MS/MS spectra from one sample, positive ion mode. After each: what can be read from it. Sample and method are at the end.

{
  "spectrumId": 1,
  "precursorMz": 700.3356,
  "data": [[124.0751, 11, "C7H10NO+"], [134.0976, 7, "C9H12N+"], [148.0766, 4], [180.1029, 77, "C10H14NO2+"], [181.1060, 5], [211.1138, 4, "C15H15O+"], [243.1492, 14, "C15H19N2O+"], [267.1753, 14], [271.2055, 4], [273.0893, 10], [285.0904, 14], [285.1608, 26], [286.0942, 5], [286.1622, 10], [287.1057, 49], [288.1074, 7], [303.1701, 33, "C17H23N2O3+"], [304.1740, 10], [313.1790, 4], [317.2094, 4, "C15H29N2O5+"], [318.2124, 4], [330.2138, 6, "C14H28N5O4+"], [331.1889, 10], [347.1827, 4], [355.2614, 7], [373.2743, 4], [398.1721, 7], [410.1736, 100], [411.1783, 24], [412.1805, 8], [450.1654, 5], [451.1781, 6], [575.2503, 23], [576.2503, 9], [577.2632, 8], [578.2648, 5]]
}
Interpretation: Ion C35H50N5O8S+, likely [M+H]+ of C35H49N5O8S; structure open. Retention time: 2.3 min.
Possible structures for C35H49N5O8S [M+H]+ (probability): CCC1=C(C)C(Cc2[nH]c(Cc3[nH]c(CC4NC(=O)C(C)=C4CC)c(C)c3CCC(=O)O)c(CCC(=O)NCCS(=O)(=O)O)c2C)NC1=O (in silico): 6%; CCC1=C(C)C(Cc2[nH]c(Cc3[nH]c(CC4NC(=O)C(C)=C4CC)c(C)c3CCC(=O)NCCS(=O)(=O)O)c(CCC(=O)O)c2C)NC1=O (in silico): 5%; not listed: 89%

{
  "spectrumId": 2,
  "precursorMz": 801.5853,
  "data": [[135.1167, 5, "C10H15+"], [147.1174, 4, "C11H15+"], [149.1326, 3], [159.1180, 4, "C12H15+"], [161.1335, 11, "C12H17+"], [175.1481, 5, "C13H19+"], [181.1241, 5, "C11H17O2+"], [195.1391, 5, "C12H19O2+"], [201.1661, 4], [203.1803, 3], [207.1391, 6, "C13H19O2+"], [213.1658, 3], [215.1809, 4, "C16H23+"], [221.1532, 5, "C14H21O2+"], [231.1742, 3], [235.1709, 4], [245.1557, 3], [247.1692, 9, "C16H23O2+"], [261.1850, 5, "C17H25O2+"], [275.2024, 5, "C18H27O2+"], [337.2532, 5, "C24H33O+"], [339.2693, 6, "C24H35O+"], [353.2459, 5, "C24H33O2+"], [355.2631, 70, "C24H35O2+"], [356.2664, 18], [357.2788, 97, "C24H37O2+"], [358.2819, 24], [359.2834, 4], [371.2585, 4, "C24H35O3+"], [373.2739, 100, "C24H37O3+"], [374.2771, 27], [375.2826, 6], [389.2690, 7, "C24H37O4+"], [390.2710, 3], [391.2843, 3], [407.2785, 4]]
}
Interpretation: Ion formula probably C48H81O9+. A better scan would help confirm this. Retention time: 2.7 min.
Possible structures for C48H80O9 [M+H]+ (probability): CC(CCC(=O)O)C1CCC(C)C2C(O)CC3CC(OC(=O)CCC(C)C4CCC5C6C(O)CC7CC(O)CCC7(C)C6CC(O)C45C)CCC3(C)C2CC(O)C1: 25%; not listed: 75%

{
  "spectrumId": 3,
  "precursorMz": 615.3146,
  "data": [[146.0578, 8], [180.1035, 2], [190.0856, 4], [202.0853, 63], [203.0882, 8], [281.1636, 6], [313.1523, 100], [314.1559, 14], [315.1649, 8], [325.1525, 46], [326.1542, 11], [327.1638, 4], [367.1594, 4], [490.2297, 8, "C26H33N3NaO5+"], [491.2325, 3], [615.3145, 26, "precursor"]]
}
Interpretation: [M+Na]+ of C33H44N4O6, probably Urobilinogen, CCC1=C(C)C(Cc2[nH]c(Cc3[nH]c(CC4NC(=O)C(C)=C4CC)c(C)c3CCC(=O)O)c(CCC(=O)O)c2C)NC1=O. Retention time: 2.7 min.
Possible structures for C33H44N4O6 [M+Na]+ (probability): Urobilinogen, CCC1=C(C)C(Cc2[nH]c(Cc3[nH]c(CC4NC(=O)C(C)=C4CC)c(C)c3CCC(=O)O)c(CCC(=O)O)c2C)NC1=O: 71%; CCC1=C(C)C(Cc2[nH]c(Cc3[nH]c(CC4NC(=O)C(CC)=C4C)c(C)c3CCC(=O)O)c(CCC(=O)O)c2C)NC1=O: 8%; not listed: 21%

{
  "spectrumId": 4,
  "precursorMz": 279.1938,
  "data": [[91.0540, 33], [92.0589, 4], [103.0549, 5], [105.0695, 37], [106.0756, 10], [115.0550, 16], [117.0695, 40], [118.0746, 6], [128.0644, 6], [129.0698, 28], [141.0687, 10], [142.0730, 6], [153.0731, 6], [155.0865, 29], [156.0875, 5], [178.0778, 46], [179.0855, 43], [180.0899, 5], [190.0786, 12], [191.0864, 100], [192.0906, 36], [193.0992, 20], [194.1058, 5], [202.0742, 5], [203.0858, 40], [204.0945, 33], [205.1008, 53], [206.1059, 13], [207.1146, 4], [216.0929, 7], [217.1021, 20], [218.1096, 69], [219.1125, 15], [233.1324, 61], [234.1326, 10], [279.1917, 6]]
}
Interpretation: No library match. Formula: undetermined. Retention time: 2.5 min.

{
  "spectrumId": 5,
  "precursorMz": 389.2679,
  "data": [[93.0696, 44, "C7H9+"], [95.0837, 26], [105.0713, 22, "C8H9+"], [119.0847, 53, "C9H11+"], [121.0685, 29], [121.1009, 26, "C9H13+"], [131.0851, 24, "C10H11+"], [133.1008, 24, "C10H13+"], [143.0861, 31, "C11H11+"], [145.1012, 43, "C11H13+"], [147.1168, 42, "C11H15+"], [155.0851, 22, "C12H11+"], [157.1001, 41], [159.1158, 69], [161.1334, 32, "C12H17+"], [163.1131, 23, "C11H15O+"], [171.1177, 36, "C13H15+"], [183.1182, 30, "C14H15+"], [185.1335, 34, "C14H17+"], [187.1468, 26], [197.1336, 43, "C15H17+"], [199.1473, 31, "C15H19+"], [211.1454, 41], [213.1637, 23, "C16H21+"], [223.1491, 27], [227.1417, 32], [229.1599, 51, "C16H21O+"], [237.1621, 23], [245.1519, 26], [247.1732, 28], [252.1834, 25], [253.1938, 23, "C19H25+"], [335.2363, 34, "C24H31O+ (loss of 3 H2O)"], [353.2482, 100, "C24H33O2+ (loss of 2 H2O)"], [355.2598, 34], [371.2546, 41]]
}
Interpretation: Likely CC(CCC(=O)O)C1CCC2C3C(O)C(O)C4CC(O)CCC4(C)C3CC(O)C12C or a close isomer (C24H40O6, [M+H-2H2O]+). Retention time: 2.3 min.
Possible structures (probability): 3beta,7alpha,12alpha-Trihydroxychol-5-en-24-oic Acid, CC(CCC(=O)O)C1CCC2C3C(O)C=C4CC(O)CCC4(C)C3CC(O)C12C as [M+H-H2O]+: 11%; CC(CCC(=O)O)C1CCC2C3C(O)C(O)C4CC(O)CCC4(C)C3CC(O)C12C as [M+H-2H2O]+: 5%; CC(CCC(=O)O)C1CCC2C3C(=O)C(O)C4CC(O)CCC4(C)C3CCC12C as [M+H-H2O]+: 4%; not listed: 80%

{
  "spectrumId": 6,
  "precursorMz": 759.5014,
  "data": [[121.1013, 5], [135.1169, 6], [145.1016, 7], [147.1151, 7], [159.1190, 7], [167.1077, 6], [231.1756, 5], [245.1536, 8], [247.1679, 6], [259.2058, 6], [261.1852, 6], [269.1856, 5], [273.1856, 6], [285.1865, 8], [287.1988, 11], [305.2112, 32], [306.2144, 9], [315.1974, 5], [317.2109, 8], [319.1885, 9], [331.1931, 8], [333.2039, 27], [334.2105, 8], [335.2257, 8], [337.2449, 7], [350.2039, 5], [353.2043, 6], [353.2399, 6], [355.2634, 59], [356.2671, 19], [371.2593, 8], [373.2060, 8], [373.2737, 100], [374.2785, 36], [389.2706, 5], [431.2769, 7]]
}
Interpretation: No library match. Formula: undetermined. Low-mass fragments fit 145.1016 C11H13+, 135.1169 C10H15+, 121.1013 C9H13+. Retention time: 2.7 min.

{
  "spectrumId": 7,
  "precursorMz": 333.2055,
  "data": [[91.0546, 37, "C7H7+"], [93.0609, 20], [105.0697, 30, "C8H9+"], [107.0848, 21, "C8H11+"], [109.1013, 22, "C8H13+"], [119.0845, 40], [121.1004, 20, "C9H13+"], [131.0862, 34, "C10H11+"], [133.0644, 20, "C9H9O+"], [143.0845, 35], [145.0660, 89, "C10H9O+"], [145.1020, 39, "C11H13+"], [147.0807, 25, "C10H11O+"], [147.1172, 52, "C11H15+"], [149.0955, 33, "C10H13O+"], [159.0797, 26, "C11H11O+"], [159.1172, 35, "C12H15+"], [161.0974, 22, "C11H13O+"], [161.1351, 19], [163.0751, 77, "C10H11O2+"], [171.0791, 20], [171.1188, 35, "C13H15+"], [185.0974, 23, "C13H13O+"], [187.1127, 39, "C13H15O+"], [195.1182, 21], [209.1337, 22], [211.1099, 23], [211.1470, 33], [225.1294, 25], [239.1796, 21, "C18H23+ (loss of C2H6O4)"], [241.1586, 34, "C17H21O+ (loss of C3H8O3)"], [251.1797, 27, "C19H23+ (loss of CH6O4)"], [287.2014, 30, "C19H27O2+ (loss of CH2O2)"], [315.1914, 31], [331.1900, 100], [333.2060, 53, "precursor"]]
}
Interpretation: Ion formula C20H29O4+; adduct and structure open. Retention time: 2.4 min.

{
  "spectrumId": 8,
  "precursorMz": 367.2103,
  "data": [[107.0855, 15, "C8H11+"], [147.0791, 14], [155.0854, 15, "C12H11+"], [157.1030, 20, "C12H13+"], [159.0800, 10, "C11H11O+"], [159.1169, 14, "C12H15+"], [169.1009, 15, "C13H13+"], [173.0974, 22, "C12H13O+"], [173.1325, 9, "C13H17+"], [175.1134, 10, "C12H15O+"], [183.1156, 14], [187.1132, 32, "C13H15O+"], [187.1463, 10], [193.1200, 11], [197.0961, 14, "C14H13O+"], [199.1115, 16, "C14H15O+"], [209.1320, 38], [211.1125, 84], [212.1147, 33], [213.1271, 13], [221.1308, 10], [225.1275, 24], [225.1631, 11, "C17H21+"], [231.1060, 9], [237.1660, 12, "C18H21+"], [241.1582, 12, "C17H21O+"], [249.1627, 14, "C19H21+"], [254.1654, 13], [257.1874, 9], [267.1735, 100, "C19H23O+"], [268.1778, 36], [269.1770, 9], [285.1854, 36, "C19H25O2+ (loss of CH6O4)"], [286.1867, 14], [301.1819, 9, "C19H25O3+ (loss of CH6O3)"], [331.1902, 16, "C20H27O4+ (loss of 2 H2O)"]]
}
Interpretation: Ion C20H31O6+, likely [M+H]+ of C20H30O6; structure open. Retention time: 2.2 min.
Possible structures for C20H30O6 [M+H]+ (probability): Geopyxin F, CC1(C(=O)O)CCC(O)C2(C)C1CC(O)C13CC(CCC12)C(CO)C3=O: 7%; Coetsanoic acid, CC1C(=O)C23C(O)CC4C(C)(C(=O)O)CCCC4(C)C2CC(O)C1C3O: 5%; not listed: 88%

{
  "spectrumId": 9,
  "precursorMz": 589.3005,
  "data": [[180.1017, 8, "C10H14NO2+"], [255.1469, 2], [285.1284, 2], [299.1394, 19, "C17H19N2O3+"], [300.1439, 4], [301.1555, 7, "C17H21N2O3+"], [303.1676, 3], [332.1750, 2], [333.1858, 9, "C23H25O2+"], [334.1880, 3], [343.1660, 24, "C19H23N2O4+"], [344.1696, 10], [346.1912, 14, "C22H24N3O+"], [347.1944, 4], [348.2052, 26], [349.2095, 5], [362.2227, 2], [388.2048, 3], [392.1949, 21], [393.1978, 5], [405.2064, 11], [406.2113, 22], [407.2132, 5], [421.2337, 22, "C22H33N2O6+"], [422.2389, 6], [447.2169, 10, "C28H31O5+"], [448.2176, 4], [462.2005, 4], [463.2075, 2], [464.2174, 100, "C26H30N3O5+"], [465.2233, 84], [466.2309, 54], [467.2331, 13], [468.2384, 2], [558.0278, 2], [589.3008, 29, "precursor"]]
}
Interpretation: Ion C33H41N4O6+, likely [M+H]+ of C33H40N4O6; structure open. Retention time: 2.4 min.
Possible structures for C33H40N4O6 [M+H]+ (probability): CC=C1C(=CC2=NC(=Cc3[nH]c(CC4NC(=O)C(CC)=C4C)c(C)c3CCC(=O)O)C(CCC(=O)O)=C2C)NC(=O)C1C (in silico): 13%; not listed: 87%

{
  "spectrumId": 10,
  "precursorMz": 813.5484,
  "data": [[159.1174, 6, "C12H15+"], [161.1336, 3], [173.1329, 2], [199.1486, 2], [213.1651, 3], [319.2409, 3], [325.2522, 3], [335.2370, 3], [337.2527, 14, "C24H33O+"], [343.2628, 4], [353.2476, 22, "C24H33O2+"], [354.2507, 4], [355.2635, 100, "C24H35O2+"], [356.2664, 6], [371.2581, 44, "C24H35O3+"], [372.2609, 7], [373.2737, 66, "C24H37O3+"], [374.2769, 4], [389.2683, 27, "C24H37O4+"], [390.2710, 5], [391.2835, 14, "C24H39O4+"], [407.2785, 16, "C24H39O5+"], [408.2809, 3]]
}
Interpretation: Ion formula probably C48H77O10+. A better scan would help confirm this. Retention time: 2.5 min.
Possible structures for C24H38O5 [2M+H]+ (probability): CC(CCC(=O)O)C1CCC2C3C(O)C(=O)C4CC(O)CCC4(C)C3CCC12C: 10%; not listed: 90%

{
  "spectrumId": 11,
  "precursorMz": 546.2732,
  "data": [[105.0702, 12, "C8H9+"], [107.0869, 12, "C8H11+"], [110.0743, 11], [126.0220, 12, "C2H8NO3S+"], [131.0835, 21], [133.1035, 13], [149.1347, 11], [151.1136, 11], [157.1046, 15, "C9H17S+"], [158.0799, 15], [159.1168, 21, "C12H15+"], [173.1329, 15, "C13H17+"], [175.1482, 13, "C13H19+"], [183.1187, 12, "C14H15+"], [185.1360, 12, "C11H21S+"], [191.1456, 13, "C10H23OS+"], [197.1310, 16], [199.1480, 28, "C15H19+"], [209.1322, 24, "C16H17+"], [211.1459, 12], [212.1207, 11], [213.1627, 27, "C16H21+"], [225.1637, 14, "C17H21+"], [227.1425, 33, "C16H19O+"], [237.1657, 12, "C18H21+"], [267.1764, 21], [302.1937, 20, "C19H28NS+"], [318.2029, 11], [319.2445, 36], [320.2439, 16], [337.2513, 60, "C24H33O+"], [338.2562, 18], [343.1647, 17], [412.2823, 100], [413.2861, 21], [430.2955, 16]]
}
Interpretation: Ion formula probably C26H44NO9S+. Retention time: 2.2 min.
Possible structures for C26H43NO9S [M+H]+ (probability): CC(CCC(=O)NCC(=O)O)C1CCC2C3C(O)CC4CC(OS(=O)(=O)O)CCC4(C)C3CC(O)C12C: 23%; CC(CCC(=O)NCC(=O)O)C1CCC2C3C(OS(=O)(=O)O)CC4CC(O)CCC4(C)C3CC(O)C12C: 22%; Cholane glycine derivative, CC(CCC(=O)NCC(=O)O)C1CCC2C3C(O)CC4CC(O)CCC4(C)C3CC(OS(=O)(=O)O)C12C: 5%; not listed: 50%

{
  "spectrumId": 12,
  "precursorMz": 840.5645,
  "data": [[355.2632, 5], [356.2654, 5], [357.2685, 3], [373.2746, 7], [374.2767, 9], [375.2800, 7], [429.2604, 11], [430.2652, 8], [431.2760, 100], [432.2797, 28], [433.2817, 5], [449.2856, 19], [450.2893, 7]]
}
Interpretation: Ion formula probably C48H80NaO10+. What was isolated is the M+1 isotope of that ion. Retention time: 2.6 min.

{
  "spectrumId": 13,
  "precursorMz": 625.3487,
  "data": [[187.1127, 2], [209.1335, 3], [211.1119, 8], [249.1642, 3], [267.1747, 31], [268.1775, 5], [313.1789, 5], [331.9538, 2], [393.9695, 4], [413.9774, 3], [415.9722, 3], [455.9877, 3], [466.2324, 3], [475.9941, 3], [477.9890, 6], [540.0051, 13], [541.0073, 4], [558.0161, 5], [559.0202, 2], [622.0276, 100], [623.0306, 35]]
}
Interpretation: Ion formula probably C40H49O6+. A better scan would help confirm this. Some main peaks are unassigned, so the spectrum may be mixed. Retention time: 2.2 min.

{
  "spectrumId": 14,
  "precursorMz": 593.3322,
  "data": [[124.0764, 5, "C7H10NO+"], [164.0730, 3], [180.1028, 100, "C10H14NO2+"], [181.1058, 10], [303.1705, 35, "C17H23N2O3+"], [304.1735, 6], [343.1657, 17, "C19H23N2O4+"], [344.1714, 9], [345.1756, 3], [468.2471, 9, "C26H34N3O5+"]]
}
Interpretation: Tentatively Urobilinogen, CCC1=C(C)C(Cc2[nH]c(Cc3[nH]c(CC4NC(=O)C(C)=C4CC)c(C)c3CCC(=O)O)c(CCC(=O)O)c2C)NC1=O (C33H44N4O6, [M+H]+). Retention time: 2.7 min.
Possible structures for C33H44N4O6 [M+H]+ (probability): Urobilinogen, CCC1=C(C)C(Cc2[nH]c(Cc3[nH]c(CC4NC(=O)C(C)=C4CC)c(C)c3CCC(=O)O)c(CCC(=O)O)c2C)NC1=O: 69%; CCC1=C(C)C(Cc2[nH]c(Cc3[nH]c(CC4NC(=O)C(CC)=C4C)c(C)c3CCC(=O)O)c(CCC(=O)O)c2C)NC1=O: 6%; not listed: 25%

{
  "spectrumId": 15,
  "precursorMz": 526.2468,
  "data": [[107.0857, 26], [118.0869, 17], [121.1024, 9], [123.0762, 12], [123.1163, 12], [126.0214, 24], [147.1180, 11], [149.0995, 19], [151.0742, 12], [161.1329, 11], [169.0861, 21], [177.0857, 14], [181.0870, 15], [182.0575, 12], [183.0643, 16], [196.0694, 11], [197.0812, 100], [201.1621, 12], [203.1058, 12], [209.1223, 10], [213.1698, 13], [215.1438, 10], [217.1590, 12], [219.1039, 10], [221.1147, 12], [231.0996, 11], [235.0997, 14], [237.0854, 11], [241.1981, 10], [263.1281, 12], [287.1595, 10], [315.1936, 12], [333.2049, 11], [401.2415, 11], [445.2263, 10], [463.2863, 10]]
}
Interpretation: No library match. Formula: undetermined. Low-mass fragments fit 161.1329 C12H17+, 147.1180 C11H15+, 121.1024 C9H13+, 118.0869 C5H12NO2+, 107.0857 C8H11+. Retention time: 2.7 min.

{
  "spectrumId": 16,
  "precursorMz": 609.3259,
  "data": [[124.0768, 6, "C7H10NO+"], [164.0713, 6, "C9H10NO2+"], [180.1024, 100, "C10H14NO2+"], [181.1053, 10], [182.0817, 6, "C9H12NO3+"], [247.1718, 3], [287.1392, 4, "C16H19N2O3+"], [303.1700, 25, "C17H23N2O3+"], [304.1718, 5], [317.1501, 3], [317.2086, 5, "C15H29N2O5+"], [484.2429, 6, "C26H34N3O6+"], [485.2451, 3]]
}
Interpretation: Ion C33H45N4O7+, likely [M+H]+ of C33H44N4O7; structure open. Retention time: 2.3 min.
Possible structures for C33H44N4O7 [M+H]+ (probability): CCC1=C(C)C(Cc2[nH]c(Cc3[nH]c(CC4NC(=O)C(C)=C4CCO)c(C)c3CCC(=O)O)c(CCC(=O)O)c2C)NC1=O: 30%; CC=C1C(=O)NC(Cc2[nH]c(Cc3[nH]c(=CC4NC(=O)C(C)C4CC)c(=CO)c3CCC(=O)O)c(CCC(=O)O)c2C)C1C: 4%; CCC1C(=O)NC(Cc2[nH]c(Cc3[nH]c(C=C4NC(=O)C(C)C4CC)c(C)c3CCC(=O)O)c(CCC(=O)O)c2C)C1=CO: 4%; not listed: 62%

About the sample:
Sample origin: Mus musculus
Acquired on: impact
Genotype: ApoE knockout
Material: feces
Data set: ApoE-Knockout Mice Hypoxia Antibiotics
Repository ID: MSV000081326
